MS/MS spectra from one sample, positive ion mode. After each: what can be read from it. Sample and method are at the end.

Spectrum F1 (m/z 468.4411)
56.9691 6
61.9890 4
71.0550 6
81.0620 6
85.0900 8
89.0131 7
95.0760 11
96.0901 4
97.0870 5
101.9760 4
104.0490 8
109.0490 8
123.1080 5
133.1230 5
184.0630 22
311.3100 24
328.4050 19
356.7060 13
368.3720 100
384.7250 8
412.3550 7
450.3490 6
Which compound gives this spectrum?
The ion is C29H58NO3+. A better scan would help confirm this. Retention time: 1119 s.

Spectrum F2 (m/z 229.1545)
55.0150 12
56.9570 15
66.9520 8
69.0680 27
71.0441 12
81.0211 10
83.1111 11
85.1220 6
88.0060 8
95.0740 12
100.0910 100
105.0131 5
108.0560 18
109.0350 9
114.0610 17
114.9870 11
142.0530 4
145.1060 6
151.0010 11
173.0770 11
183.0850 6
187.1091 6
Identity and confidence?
Ion formula probably C11H21N2O3+. A better scan would help confirm this. Much of the strong signal is not assigned to this ion. Retention time: 1119 s.

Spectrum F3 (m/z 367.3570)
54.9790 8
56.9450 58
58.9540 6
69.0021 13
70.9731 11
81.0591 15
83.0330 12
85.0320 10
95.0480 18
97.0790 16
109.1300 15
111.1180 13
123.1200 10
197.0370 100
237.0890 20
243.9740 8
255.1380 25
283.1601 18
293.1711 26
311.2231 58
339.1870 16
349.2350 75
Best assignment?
Ion formula probably C24H47O2+. Retention time: 1119 s.

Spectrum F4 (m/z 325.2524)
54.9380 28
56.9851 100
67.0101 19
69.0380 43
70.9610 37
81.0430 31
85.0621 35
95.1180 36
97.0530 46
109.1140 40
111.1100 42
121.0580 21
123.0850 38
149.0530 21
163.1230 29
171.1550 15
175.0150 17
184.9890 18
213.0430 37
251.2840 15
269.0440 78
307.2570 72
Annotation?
Unknown. Retention time: 1120 s.

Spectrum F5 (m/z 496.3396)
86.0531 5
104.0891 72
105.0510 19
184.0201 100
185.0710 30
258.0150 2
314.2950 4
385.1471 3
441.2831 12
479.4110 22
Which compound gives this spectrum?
Ion formula probably C24H51NO7P+. A better scan would help confirm this. Much of the strong signal is not assigned to this ion. Retention time: 1120 s.

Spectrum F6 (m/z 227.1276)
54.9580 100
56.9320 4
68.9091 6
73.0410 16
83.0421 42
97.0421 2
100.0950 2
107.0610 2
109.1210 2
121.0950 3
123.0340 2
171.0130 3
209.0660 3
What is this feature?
The ion is C12H19O4+. A better scan would help confirm this. Much of the strong signal is not assigned to this ion. Retention time: 1121 s.

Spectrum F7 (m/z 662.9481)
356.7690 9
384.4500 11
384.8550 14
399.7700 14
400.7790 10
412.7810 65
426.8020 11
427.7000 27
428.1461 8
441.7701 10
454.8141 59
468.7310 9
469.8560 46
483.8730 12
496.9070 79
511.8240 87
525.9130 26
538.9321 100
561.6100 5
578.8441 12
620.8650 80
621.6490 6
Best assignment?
Likely inorganic or metal-containing ion. (p = 0.65). Retention time: 1121 s.

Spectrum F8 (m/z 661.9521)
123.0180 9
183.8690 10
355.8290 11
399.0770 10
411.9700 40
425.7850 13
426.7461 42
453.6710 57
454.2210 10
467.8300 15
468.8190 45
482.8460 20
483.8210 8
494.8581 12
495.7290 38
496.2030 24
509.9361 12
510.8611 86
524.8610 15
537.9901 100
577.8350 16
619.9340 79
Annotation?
Likely inorganic or metal-containing ion. (p = 0.65). Retention time: 1121 s.

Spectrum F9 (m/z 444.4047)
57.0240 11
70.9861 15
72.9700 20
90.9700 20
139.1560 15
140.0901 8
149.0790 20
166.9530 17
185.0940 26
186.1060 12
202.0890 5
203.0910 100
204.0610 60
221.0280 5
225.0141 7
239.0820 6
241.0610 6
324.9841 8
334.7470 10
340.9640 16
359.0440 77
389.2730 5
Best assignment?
Ion formula probably C26H54NO4+. A better scan would help confirm this. Much of the strong signal is not assigned to this ion. Retention time: 1121 s.

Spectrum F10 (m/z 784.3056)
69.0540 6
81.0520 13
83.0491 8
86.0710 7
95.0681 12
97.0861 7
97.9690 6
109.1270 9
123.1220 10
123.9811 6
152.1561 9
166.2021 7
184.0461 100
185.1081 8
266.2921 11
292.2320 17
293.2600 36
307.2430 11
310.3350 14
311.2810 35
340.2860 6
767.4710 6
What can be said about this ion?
No confident match or formula. Retention time: 1122 s.

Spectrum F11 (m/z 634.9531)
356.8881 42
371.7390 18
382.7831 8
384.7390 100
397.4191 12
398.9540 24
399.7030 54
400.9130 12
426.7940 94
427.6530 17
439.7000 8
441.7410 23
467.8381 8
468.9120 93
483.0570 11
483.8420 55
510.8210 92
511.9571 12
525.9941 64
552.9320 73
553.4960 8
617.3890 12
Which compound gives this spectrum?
Likely inorganic or metal-containing ion. (p = 0.65). Retention time: 1122 s.

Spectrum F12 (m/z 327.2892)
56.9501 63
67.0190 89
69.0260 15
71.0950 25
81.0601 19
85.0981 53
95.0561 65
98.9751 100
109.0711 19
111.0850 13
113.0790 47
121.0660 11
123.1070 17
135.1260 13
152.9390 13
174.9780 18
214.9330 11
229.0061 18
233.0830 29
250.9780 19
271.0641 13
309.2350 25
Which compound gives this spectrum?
The ion is C20H39O3+. A better scan would help confirm this. Retention time: 1122 s.

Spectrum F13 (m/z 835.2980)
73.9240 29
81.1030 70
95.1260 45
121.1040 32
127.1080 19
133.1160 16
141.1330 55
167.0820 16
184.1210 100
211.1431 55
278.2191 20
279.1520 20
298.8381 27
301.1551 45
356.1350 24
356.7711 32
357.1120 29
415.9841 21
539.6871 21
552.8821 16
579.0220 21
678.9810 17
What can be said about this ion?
Not annotated. Retention time: 1122 s.

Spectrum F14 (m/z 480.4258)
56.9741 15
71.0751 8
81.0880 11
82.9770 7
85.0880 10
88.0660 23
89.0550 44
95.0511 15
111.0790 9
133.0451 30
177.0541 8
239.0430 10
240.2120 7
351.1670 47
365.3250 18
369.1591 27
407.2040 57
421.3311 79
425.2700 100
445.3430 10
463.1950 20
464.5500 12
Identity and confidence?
The ion is C26H58NO6+. A better scan would help confirm this. Much of the strong signal is not assigned to this ion. Retention time: 1122 s.

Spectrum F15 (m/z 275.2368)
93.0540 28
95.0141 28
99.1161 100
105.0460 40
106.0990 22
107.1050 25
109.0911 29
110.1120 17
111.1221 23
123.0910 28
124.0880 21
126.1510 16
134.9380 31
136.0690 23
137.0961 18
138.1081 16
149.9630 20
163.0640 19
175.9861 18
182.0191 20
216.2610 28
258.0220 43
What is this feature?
Ion formula probably C19H31O+. Much of the strong signal is not assigned to this ion. Retention time: 1122 s.

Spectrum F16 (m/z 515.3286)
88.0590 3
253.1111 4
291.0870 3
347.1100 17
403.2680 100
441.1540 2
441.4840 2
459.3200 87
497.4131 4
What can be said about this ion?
Ion formula probably C31H48O4P+. A better scan would help confirm this. Much of the strong signal is not assigned to this ion. Retention time: 1122 s.

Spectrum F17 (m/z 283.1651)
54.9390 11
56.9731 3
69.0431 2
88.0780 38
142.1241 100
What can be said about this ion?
Ion formula probably C14H23N2O4+. A better scan would help confirm this. Retention time: 1122 s.

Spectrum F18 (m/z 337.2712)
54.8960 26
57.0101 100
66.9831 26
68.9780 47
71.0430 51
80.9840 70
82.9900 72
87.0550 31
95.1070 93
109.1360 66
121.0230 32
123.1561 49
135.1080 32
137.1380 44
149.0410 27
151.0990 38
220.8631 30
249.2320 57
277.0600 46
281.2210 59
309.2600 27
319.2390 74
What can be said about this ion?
Unassigned. Retention time: 1123 s.

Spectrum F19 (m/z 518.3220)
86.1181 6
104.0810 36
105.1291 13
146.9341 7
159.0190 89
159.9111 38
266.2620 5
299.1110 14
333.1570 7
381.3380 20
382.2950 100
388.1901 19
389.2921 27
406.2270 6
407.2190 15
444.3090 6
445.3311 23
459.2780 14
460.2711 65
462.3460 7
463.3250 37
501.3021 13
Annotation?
Ion formula probably C24H50NNaO7P+. A better scan would help confirm this. Retention time: 1123 s.

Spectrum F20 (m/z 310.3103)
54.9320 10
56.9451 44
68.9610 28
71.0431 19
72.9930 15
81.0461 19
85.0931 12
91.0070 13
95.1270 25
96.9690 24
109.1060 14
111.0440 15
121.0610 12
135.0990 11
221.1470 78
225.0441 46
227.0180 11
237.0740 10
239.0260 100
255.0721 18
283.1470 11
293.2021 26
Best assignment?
Ion formula probably C20H40NO+. Much of the strong signal is not assigned to this ion. Retention time: 1123 s.

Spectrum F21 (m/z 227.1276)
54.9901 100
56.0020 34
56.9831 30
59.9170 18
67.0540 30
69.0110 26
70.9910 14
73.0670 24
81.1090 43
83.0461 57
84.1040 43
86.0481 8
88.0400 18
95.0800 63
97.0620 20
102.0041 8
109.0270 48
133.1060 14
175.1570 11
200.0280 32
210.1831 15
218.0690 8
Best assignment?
The ion is C12H19O4+. A better scan would help confirm this. Much of the strong signal is not assigned to this ion. Retention time: 1123 s.

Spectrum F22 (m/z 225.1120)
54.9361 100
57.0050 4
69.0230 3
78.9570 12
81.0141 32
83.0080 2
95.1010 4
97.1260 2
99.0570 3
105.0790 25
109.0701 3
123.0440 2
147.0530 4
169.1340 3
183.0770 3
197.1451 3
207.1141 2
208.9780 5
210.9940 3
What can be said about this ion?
Ion formula probably C12H17O4+. A better scan would help confirm this. Retention time: 1124 s.

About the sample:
Organism or sample type: Homo sapiens
MS platform: Orbitrap Eclipse
This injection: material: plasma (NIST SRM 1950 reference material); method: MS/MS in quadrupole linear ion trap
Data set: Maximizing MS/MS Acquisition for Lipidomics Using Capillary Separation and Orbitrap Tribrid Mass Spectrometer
